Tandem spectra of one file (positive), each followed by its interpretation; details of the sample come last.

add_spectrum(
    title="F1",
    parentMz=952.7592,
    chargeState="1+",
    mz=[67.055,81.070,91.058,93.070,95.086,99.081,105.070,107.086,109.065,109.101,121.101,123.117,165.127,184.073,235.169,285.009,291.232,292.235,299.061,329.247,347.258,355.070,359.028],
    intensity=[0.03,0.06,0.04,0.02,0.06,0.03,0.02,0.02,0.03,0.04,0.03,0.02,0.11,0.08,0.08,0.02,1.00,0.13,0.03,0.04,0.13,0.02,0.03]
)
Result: By mass alone: 95.086 C7H11+, 81.070 C6H9+. Formula: undetermined. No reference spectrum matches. RT = 9.9 min

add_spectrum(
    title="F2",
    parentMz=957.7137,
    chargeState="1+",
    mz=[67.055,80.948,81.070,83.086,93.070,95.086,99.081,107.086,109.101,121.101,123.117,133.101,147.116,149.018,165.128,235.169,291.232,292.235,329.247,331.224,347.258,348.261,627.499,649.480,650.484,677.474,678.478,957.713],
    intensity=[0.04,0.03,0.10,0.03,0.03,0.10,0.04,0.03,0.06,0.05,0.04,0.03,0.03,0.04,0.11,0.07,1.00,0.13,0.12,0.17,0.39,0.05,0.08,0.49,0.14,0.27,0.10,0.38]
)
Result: By mass alone: 165.128 C11H17O+, 109.101 C8H13+, 95.086 C7H11+, 81.070 C6H9+. Formula: undetermined. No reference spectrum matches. RT = 9.9 min

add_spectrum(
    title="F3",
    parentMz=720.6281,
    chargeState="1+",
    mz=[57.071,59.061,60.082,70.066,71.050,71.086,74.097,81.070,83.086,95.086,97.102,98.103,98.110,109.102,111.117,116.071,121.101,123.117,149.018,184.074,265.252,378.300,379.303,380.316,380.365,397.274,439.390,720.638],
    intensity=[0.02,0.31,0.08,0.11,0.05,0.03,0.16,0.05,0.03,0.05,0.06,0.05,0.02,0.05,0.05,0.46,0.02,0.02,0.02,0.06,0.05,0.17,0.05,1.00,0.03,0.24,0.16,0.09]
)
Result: By mass alone: 116.071 C5H10NO2+, 97.102 C7H13+, 74.097 C4H12N+, 71.050 C4H7O+, 70.066 C4H8N+, 60.082 C3H10N+. Formula: undetermined. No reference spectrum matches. RT = 9.9 min

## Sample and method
Organism: Mus musculus
Mass spectrometer: Q Exactive Plus
Study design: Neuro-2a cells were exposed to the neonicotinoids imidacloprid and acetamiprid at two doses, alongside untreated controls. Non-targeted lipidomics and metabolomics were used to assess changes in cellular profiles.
Material: cells
Strain: Neuro-2a
Treatment: untreated control
Dose: 0
Data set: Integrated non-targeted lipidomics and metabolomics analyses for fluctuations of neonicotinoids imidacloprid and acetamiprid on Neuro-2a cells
